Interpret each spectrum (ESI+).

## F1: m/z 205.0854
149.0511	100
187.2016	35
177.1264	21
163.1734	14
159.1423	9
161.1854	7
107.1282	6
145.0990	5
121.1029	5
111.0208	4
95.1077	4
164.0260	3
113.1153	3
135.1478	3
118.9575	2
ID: Ion formula probably C12H13O3+. A better scan would help confirm this. Some main peaks are unassigned, so the spectrum may be mixed. It comes off at 303 s.

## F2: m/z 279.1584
149.0232	100	C8H5O3+
279.1562	7	C16H23O4+ (precursor)
ID: C16H23O4+; most likely C16H22O4 as [M+H]+. No structure assigned. Likely class: Benzene and substituted derivatives. It comes off at 308 s.
Possible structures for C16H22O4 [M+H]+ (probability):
Dibutyl phthalate, CCCCOC(=O)c1ccccc1C(=O)OCCCC 0.26
Diisobutyl phthalate, CC(C)COC(=O)c1ccccc1C(=O)OCC(C)C 0.04
Octyl hydrogen phthalate, CCCCCCCCOC(=O)c1ccccc1C(=O)O 0.04
not listed 0.66

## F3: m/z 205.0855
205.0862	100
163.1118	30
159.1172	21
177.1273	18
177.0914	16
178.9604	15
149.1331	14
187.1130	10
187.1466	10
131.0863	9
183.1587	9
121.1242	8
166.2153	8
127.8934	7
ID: Ion formula probably C12H13O3+. A better scan would help confirm this. It comes off at 313 s.

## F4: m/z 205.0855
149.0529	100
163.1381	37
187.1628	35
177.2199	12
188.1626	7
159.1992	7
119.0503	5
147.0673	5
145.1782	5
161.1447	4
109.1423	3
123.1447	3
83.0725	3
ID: Ion formula probably C12H13O3+. A better scan would help confirm this. Some main peaks are unassigned, so the spectrum may be mixed. It comes off at 314 s.

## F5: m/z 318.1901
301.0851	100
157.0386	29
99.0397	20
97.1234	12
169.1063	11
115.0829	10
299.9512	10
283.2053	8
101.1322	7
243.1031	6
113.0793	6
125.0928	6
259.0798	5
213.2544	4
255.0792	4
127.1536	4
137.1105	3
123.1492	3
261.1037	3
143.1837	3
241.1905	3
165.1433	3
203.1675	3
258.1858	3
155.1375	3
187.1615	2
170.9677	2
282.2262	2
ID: Composition C15H28NO6+; not identified further. A better scan would help confirm this. Some main peaks are unassigned, so the spectrum may be mixed. It comes off at 316 s.

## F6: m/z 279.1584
149.0232	100	C8H5O3+
279.1574	6	C16H23O4+ (precursor)
ID: C16H23O4+; most likely C16H22O4 as [M+H]+. No structure assigned. Likely class: Benzene and substituted derivatives. It comes off at 319 s.
Possible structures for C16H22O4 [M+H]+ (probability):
Diisobutyl phthalate, CC(C)COC(=O)c1ccccc1C(=O)OCC(C)C 0.26
Dibutyl phthalate, CCCCOC(=O)c1ccccc1C(=O)OCCCC 0.05
Octyl hydrogen phthalate, CCCCCCCCOC(=O)c1ccccc1C(=O)O 0.05
not listed 0.64

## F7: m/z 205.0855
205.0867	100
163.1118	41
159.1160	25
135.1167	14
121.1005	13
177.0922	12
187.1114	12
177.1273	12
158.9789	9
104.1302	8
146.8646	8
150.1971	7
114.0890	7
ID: Ion formula probably C12H13O3+. A better scan would help confirm this. It comes off at 324 s.

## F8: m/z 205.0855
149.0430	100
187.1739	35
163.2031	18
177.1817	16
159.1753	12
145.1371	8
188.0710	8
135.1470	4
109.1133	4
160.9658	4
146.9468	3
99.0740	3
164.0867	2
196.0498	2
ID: Ion formula probably C12H13O3+. A better scan would help confirm this. Some main peaks are unassigned, so the spectrum may be mixed. It comes off at 325 s.

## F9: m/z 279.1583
149.0231	100	C8H5O3+
279.1573	6	C16H23O4+ (precursor)
ID: C16H23O4+; most likely C16H22O4 as [M+H]+. No structure assigned. Likely class: Benzene and substituted derivatives. It comes off at 329 s.
Possible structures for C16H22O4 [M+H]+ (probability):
Dibutyl phthalate, CCCCOC(=O)c1ccccc1C(=O)OCCCC 0.26
Diisobutyl phthalate, CC(C)COC(=O)c1ccccc1C(=O)OCC(C)C 0.05
Octyl hydrogen phthalate, CCCCCCCCOC(=O)c1ccccc1C(=O)O 0.05
not listed 0.64

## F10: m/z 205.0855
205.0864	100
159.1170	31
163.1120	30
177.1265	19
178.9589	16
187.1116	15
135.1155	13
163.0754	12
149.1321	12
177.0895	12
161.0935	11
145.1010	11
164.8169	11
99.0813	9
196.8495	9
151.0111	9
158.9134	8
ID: Ion formula probably C12H13O3+. A better scan would help confirm this. It comes off at 334 s.

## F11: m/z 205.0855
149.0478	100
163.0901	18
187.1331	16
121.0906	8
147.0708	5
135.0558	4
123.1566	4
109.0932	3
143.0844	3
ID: Ion formula probably C12H13O3+. A better scan would help confirm this. Some main peaks are unassigned, so the spectrum may be mixed. It comes off at 335 s.

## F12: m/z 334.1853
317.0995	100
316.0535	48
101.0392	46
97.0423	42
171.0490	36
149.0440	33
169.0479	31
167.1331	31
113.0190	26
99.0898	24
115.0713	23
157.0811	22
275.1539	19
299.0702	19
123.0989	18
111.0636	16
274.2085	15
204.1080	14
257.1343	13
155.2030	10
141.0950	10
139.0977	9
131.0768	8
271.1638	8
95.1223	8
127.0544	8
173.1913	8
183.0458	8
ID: Low-mass fragments fit 173.1913 C11H25O+, 127.0544 C10H7+, 101.0392 C8H5+. No confident formula. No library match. It comes off at 337 s.

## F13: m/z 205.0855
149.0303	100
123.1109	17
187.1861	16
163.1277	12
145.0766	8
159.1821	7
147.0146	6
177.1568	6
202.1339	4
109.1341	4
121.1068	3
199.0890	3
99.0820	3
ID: Ion formula probably C12H13O3+. A better scan would help confirm this. Some main peaks are unassigned, so the spectrum may be mixed. It comes off at 346 s.

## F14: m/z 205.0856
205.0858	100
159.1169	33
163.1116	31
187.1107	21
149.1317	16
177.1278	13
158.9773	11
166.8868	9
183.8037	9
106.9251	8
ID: Ion formula probably C12H13O3+. A better scan would help confirm this. It comes off at 355 s.

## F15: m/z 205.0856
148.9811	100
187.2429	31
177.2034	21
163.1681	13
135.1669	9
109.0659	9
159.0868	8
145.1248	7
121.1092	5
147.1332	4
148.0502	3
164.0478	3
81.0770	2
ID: Ion formula probably C12H13O3+. A better scan would help confirm this. Some main peaks are unassigned, so the spectrum may be mixed. It comes off at 356 s.

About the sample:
Instrument: LTQ Velos ETD
Run type: blank
Method: lipidomics LC-MS/MS positive mode
Data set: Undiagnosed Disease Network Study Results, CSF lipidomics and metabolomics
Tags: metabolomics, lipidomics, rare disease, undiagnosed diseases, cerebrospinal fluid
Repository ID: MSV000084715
